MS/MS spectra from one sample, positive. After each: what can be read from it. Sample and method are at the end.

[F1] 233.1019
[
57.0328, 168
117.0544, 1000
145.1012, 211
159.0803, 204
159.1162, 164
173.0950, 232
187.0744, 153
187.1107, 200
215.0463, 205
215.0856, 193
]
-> Tentative composition C10H17O6+. RT 84 s.

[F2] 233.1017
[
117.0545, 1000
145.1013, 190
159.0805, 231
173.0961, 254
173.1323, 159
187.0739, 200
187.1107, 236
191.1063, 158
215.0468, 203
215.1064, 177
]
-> The ion at 117.0545 would be the monomer if this is a proton-bound dimer. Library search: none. No formula scored well. Low-mass fragments fit 117.0545 C5H9O3+. RT 122 s.

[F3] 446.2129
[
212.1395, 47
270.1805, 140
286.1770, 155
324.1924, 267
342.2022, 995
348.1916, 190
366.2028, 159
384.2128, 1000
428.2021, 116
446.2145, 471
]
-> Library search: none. Candidate ion formulas, none certain: C19H32N3O9+ (score 0.77, explains 91%). The first would be C19H31N3O9 as [M+H]+. Under C19H32N3O9+: peaks explained: 428.2021 C19H30N3O8+, 384.2128 C18H30N3O6+, 366.2028 C18H28N3O5+, 348.1916 C18H26N3O4+, 342.2022 C16H28N3O5+, 324.1924 C16H26N3O4+, 270.1805 C13H24N3O3+, 212.1395 C10H18N3O2+. Mass differences fit H2O to 428.2021, C6H8O6 to 270.1805. RT 127 s.

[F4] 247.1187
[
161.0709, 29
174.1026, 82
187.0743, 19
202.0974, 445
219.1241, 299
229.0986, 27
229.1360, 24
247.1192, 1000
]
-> Ion C12H15N4O2+, likely [M+H]+ of C12H14N4O2; structure open. RT 187 s.
Peaks: 161.0709 = C9H9N2O+ loss of C3H6N2O | 174.1026 = C10H12N3+ loss of C2H3NO2 | 202.0974 = C11H12N3O+ loss of CH3NO | 219.1241 = C11H15N4O+ loss of CO | 247.1192 = precursor

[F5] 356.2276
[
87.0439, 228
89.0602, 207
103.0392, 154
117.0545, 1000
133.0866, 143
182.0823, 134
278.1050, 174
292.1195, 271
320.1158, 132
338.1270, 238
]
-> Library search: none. No formula scored well. Low-mass fragments fit 117.0545 C5H9O3+, 103.0392 C4H7O3+, 89.0602 C4H9O2+, 87.0439 C4H7O2+. RT 253 s.

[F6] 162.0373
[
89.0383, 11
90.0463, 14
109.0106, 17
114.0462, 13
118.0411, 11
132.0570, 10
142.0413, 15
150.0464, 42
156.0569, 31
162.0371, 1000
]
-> Tentative composition C9H8NS+. Another ion of the same compound would help confirm this. RT 494 s.

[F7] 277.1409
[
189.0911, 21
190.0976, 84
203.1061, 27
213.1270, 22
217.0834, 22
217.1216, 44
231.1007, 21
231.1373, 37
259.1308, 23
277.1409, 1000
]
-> Ion formula C14H22NaO4+; adduct and structure open. Another ion of the same compound would help confirm this. RT 526 s.
Peaks: 189.0911 = C12H13O2+ loss of C2H9NaO2 | 203.1061 = C13H15O2+ loss of CH7NaO2 | 217.0834 = C11H14NaO3+ loss of C3H8O | 217.1216 = C14H17O2+ loss of H5NaO2 | 259.1308 = C14H20NaO3+ loss of H2O | 277.1409 = precursor

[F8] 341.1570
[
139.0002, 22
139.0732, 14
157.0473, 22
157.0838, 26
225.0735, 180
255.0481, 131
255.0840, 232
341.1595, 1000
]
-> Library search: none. Candidate ion formulas, none certain: C15H26NaO7+ (score 0.58, explains 89%); C21H25O2S+ (score 0.30, explains 57%). The first would be C15H26O7 as [M+Na]+. Under C15H26NaO7+: fragment formulas: 255.0840 C10H16NaO6+, 255.0481 C9H12NaO7+, 225.0735 C9H14NaO5+, 157.0838 C6H14NaO3+, 157.0473 C5H10NaO4+, 139.0732 C6H12NaO2+, 139.0002 C4H4NaO4+. RT 537 s.

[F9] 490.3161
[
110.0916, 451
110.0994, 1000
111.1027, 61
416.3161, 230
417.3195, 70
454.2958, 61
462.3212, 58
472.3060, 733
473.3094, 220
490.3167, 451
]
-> Ion C28H44NO6+, likely [M+H]+ of C28H43NO6; structure open. RT 587 s.

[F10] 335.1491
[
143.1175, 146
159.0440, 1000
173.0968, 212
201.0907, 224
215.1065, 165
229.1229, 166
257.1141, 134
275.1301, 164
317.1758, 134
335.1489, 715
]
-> Ion C18H23O6+, likely [M+H]+ of C18H22O6; structure open. RT 648 s.
Peaks: 159.0440 = C10H7O2+ | 173.0968 = C12H13O+ | 201.0907 = C13H13O2+ | 215.1065 = C14H15O2+ | 229.1229 = C15H17O2+ | 335.1489 = precursor

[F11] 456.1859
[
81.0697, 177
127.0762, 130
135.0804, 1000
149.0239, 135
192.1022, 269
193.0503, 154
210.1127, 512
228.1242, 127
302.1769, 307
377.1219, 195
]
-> Tentative composition C21H30NO10+. Another ion of the same compound would help confirm this. RT 784 s.
Peaks: 81.0697 = C6H9+ | 127.0762 = C7H11O2+ | 135.0804 = C9H11O+ | 149.0239 = C8H5O3+ | 192.1022 = C11H14NO2+ | 193.0503 = C10H9O4+ | 210.1127 = C11H16NO3+ | 377.1219 = C19H21O8+ loss of C2H9NO2

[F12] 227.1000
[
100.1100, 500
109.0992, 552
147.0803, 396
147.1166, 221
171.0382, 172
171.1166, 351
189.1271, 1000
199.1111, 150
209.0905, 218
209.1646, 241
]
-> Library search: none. No formula scored well. Mass differences fit H2O to 209.0905, C4H8 to 171.0382. RT 784 s.

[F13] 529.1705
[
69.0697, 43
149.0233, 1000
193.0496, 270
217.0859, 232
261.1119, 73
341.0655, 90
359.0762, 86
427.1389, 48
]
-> Tentative composition C27H29O11+. RT 908 s.
Peaks: 69.0697 = C5H9+ | 149.0233 = C8H5O3+ | 193.0496 = C10H9O4+ | 217.0859 = C13H13O3+ | 261.1119 = C15H17O4+ | 341.0655 = C18H13O7+ | 359.0762 = C18H15O8+ | 427.1389 = C23H23O8+

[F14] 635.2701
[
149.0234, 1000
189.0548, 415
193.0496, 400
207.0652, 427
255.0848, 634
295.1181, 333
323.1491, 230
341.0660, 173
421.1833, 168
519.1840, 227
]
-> Ion C32H43O13+, likely [M+H]+ of C32H42O13; structure open. Another ion of the same compound would help confirm this. RT 923 s.
Peaks: 149.0234 = C8H5O3+ | 189.0548 = C11H9O3+ | 193.0496 = C10H9O4+ | 207.0652 = C11H11O4+ | 295.1181 = C15H19O6+ | 323.1491 = C17H23O6+ | 341.0660 = C18H13O7+

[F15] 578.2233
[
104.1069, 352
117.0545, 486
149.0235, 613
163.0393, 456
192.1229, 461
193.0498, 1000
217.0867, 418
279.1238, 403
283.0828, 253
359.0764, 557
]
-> Tentative composition C28H36NO12+. RT 1029 s.
Peaks: 104.1069 = C5H14NO+ | 117.0545 = C5H9O3+ | 149.0235 = C8H5O3+ | 163.0393 = C9H7O3+ | 192.1229 = C8H18NO4+ | 193.0498 = C10H9O4+ | 217.0867 = C13H13O3+ | 359.0764 = C18H15O8+

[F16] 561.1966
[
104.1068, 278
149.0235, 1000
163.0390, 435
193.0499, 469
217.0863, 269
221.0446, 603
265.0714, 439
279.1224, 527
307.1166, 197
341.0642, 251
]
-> Ion C28H33O12+, likely [M+H]+ of C28H32O12; structure open. Class: Carboxylic acids and derivatives. RT 1030 s.
Peaks: 149.0235 = C8H5O3+ | 163.0390 = C9H7O3+ | 193.0499 = C10H9O4+ | 217.0863 = C13H13O3+ | 221.0446 = C11H9O5+ | 265.0714 = C13H13O6+ | 279.1224 = C15H19O5+ | 307.1166 = C16H19O6+

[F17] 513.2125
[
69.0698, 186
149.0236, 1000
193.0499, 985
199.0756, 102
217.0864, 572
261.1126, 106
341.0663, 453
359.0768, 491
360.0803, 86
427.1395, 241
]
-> Tentative composition C28H33O9+. RT 1046 s.
Peaks: 69.0698 = C5H9+ | 149.0236 = C8H5O3+ | 193.0499 = C10H9O4+ | 199.0756 = C13H11O2+ | 217.0864 = C13H13O3+ | 261.1126 = C15H17O4+ | 341.0663 = C18H13O7+ | 359.0768 = C18H15O8+ | 427.1395 = C23H23O8+ loss of C5H10O

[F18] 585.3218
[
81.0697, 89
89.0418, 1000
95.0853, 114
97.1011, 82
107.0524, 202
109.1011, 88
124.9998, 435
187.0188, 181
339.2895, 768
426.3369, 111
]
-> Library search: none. Candidate ion formulas, none certain: C27H54O9PS+ (score 0.15, explains 89%). Low-mass fragments fit 109.1011 C8H13+, 97.1011 C7H13+, 95.0853 C7H11+, 81.0697 C6H9+. RT 1077 s.

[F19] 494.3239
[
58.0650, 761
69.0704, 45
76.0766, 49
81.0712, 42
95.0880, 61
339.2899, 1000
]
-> Ion C24H49NO7P+, likely [M+H]+ of C24H48NO7P; structure open. Class: Glycerophospholipids. A better scan would help confirm this. RT 1117 s.
Peaks: 58.0650 = C3H8N+ | 69.0704 = C5H9+ | 76.0766 = C3H10NO+ | 339.2899 = C21H39O3+
Ranked candidates for C24H48NO7P [M+H]+: 10% CCCCCCCCC=CCCCCCCCC(=O)OCC(O)COP(=O)(O)OCCNC (in silico) | 90% not listed

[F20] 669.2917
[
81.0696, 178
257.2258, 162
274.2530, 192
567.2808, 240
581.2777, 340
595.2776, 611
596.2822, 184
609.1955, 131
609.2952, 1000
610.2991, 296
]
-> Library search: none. No formula scored well. Low-mass fragments fit 81.0696 C6H9+. RT 1143 s.

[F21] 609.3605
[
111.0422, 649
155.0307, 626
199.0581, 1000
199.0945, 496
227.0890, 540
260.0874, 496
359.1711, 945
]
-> Ion C31H54NaO10+, likely [M+Na]+ of C31H54O10; structure open. A better scan would help confirm this. RT 1177 s.
Peaks: 111.0422 = C4H8NaO2+ | 155.0307 = C5H8NaO4+ | 199.0581 = C7H12NaO5+ | 199.0945 = C8H16NaO4+ | 227.0890 = C9H16NaO5+ | 359.1711 = C17H27O8+
Ranked candidates for C31H54O10 [M+Na]+: 13% CCCCCCCCc1ccc(OCCOCCOCCOCCOCCOCCOCCOCC(=O)OC)cc1 | 6% COC(=O)COCCOCCOCCOCCOCCOCCOCCOc1ccc(C(C)(C)CC(C)(C)C)cc1 (in silico) | 81% not listed

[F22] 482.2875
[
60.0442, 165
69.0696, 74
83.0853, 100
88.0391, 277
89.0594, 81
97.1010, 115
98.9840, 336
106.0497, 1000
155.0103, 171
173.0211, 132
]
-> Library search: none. Candidate ion formulas, none certain: C22H45NO8P+ (score 0.53, explains 97%). The first would be C22H44NO8P as [M+H]+. Under C22H45NO8P+: fragment formulas: 173.0211 C3H10O6P+, 155.0103 C3H8O5P+, 106.0497 C3H8NO3+, 98.9840 H4O4P+, 97.1010 C7H13+, 89.0594 C4H9O2+, 88.0391 C3H6NO2+, 83.0853 C6H11+, 69.0696 C5H9+, 60.0442 C2H6NO+. RT 1194 s.

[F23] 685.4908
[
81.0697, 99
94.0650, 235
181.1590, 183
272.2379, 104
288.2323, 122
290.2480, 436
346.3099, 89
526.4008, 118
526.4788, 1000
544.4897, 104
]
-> Ion formula C37H70N2O7P+; adduct and structure open. Class: Organic phosphoric acids and derivatives. A better scan would help confirm this. RT 1195 s.
Peaks: 81.0697 = C6H9+ | 94.0650 = C6H8N+ | 181.1590 = C12H21O+ | 272.2379 = C19H30N+ | 288.2323 = C19H30NO+ | 290.2480 = C19H32NO+ | 346.3099 = C23H40NO+ | 526.4008 = C30H57NO4P+

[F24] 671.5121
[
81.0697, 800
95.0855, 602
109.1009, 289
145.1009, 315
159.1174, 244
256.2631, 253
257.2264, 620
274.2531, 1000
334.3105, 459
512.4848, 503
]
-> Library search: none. No formula scored well. Low-mass fragments fit 145.1009 C11H13+, 109.1009 C8H13+, 95.0855 C7H11+, 81.0697 C6H9+. RT 1197 s.

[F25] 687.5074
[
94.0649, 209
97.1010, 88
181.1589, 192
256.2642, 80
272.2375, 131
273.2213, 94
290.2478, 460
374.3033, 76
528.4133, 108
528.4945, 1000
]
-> Ion formula C37H72N2O7P+; adduct and structure open. A better scan would help confirm this. RT 1206 s.

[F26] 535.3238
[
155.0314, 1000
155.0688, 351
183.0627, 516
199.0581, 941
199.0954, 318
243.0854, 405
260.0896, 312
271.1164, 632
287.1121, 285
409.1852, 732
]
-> Ion C28H48NaO8+, likely [M+Na]+ of C28H48O8; structure open. Class: Benzene and substituted derivatives. RT 1212 s.
Peaks: 155.0314 = C5H8NaO4+ | 155.0688 = C6H12NaO3+ | 183.0627 = C7H12NaO4+ | 199.0581 = C7H12NaO5+ | 243.0854 = C11H15O6+ | 260.0896 = C11H16O7+• | 287.1121 = C13H19O7+

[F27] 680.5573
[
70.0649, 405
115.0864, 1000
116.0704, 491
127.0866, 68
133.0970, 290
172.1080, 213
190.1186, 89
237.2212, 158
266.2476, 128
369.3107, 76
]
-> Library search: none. Candidate ion formulas, none certain: C39H74N3O6+ (score 0.28, explains 94%). Low-mass fragments fit 172.1080 C7H14N3O2+, 133.0970 C5H13N2O2+, 127.0866 C6H11N2O+, 116.0704 C5H10NO2+, 115.0864 C5H11N2O+, 70.0649 C4H8N+. RT 1221 s.

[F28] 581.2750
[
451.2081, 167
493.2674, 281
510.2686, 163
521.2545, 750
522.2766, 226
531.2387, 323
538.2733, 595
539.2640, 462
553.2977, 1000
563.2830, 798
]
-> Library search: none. No formula scored well. Mass differences fit C2H2O to 539.2640, C2H4O2 to 521.2545. RT 1244 s.

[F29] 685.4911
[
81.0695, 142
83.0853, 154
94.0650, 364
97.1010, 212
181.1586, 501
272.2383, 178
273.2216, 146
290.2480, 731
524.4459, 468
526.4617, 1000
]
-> Probably PE-Cer 35:4;O3, C37H69N2O7P, as [M+H]+. RT 1250 s.
Peaks: 81.0695 = C6H9+ | 83.0853 = C6H11+ | 94.0650 = C6H8N+ | 97.1010 = C7H13+ | 181.1586 = C12H21O+ | 273.2216 = C19H29O+ | 290.2480 = C19H32NO+ | 524.4459 = C35H58NO2+ | 526.4617 = C35H60NO2+

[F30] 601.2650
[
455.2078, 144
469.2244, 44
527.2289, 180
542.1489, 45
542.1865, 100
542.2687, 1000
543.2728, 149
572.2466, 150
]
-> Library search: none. No formula scored well. Mass differences fit C6H10O4 to 455.2078. RT 1260 s.

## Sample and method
Source given for the study: environmental samples
MS platform: Q Exactive
Preparation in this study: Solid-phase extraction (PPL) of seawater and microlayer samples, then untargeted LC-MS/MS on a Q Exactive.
Extract: solid-phase extraction (PPL)
Material: total organic matter
Setting: seaspray mesocosm
Study: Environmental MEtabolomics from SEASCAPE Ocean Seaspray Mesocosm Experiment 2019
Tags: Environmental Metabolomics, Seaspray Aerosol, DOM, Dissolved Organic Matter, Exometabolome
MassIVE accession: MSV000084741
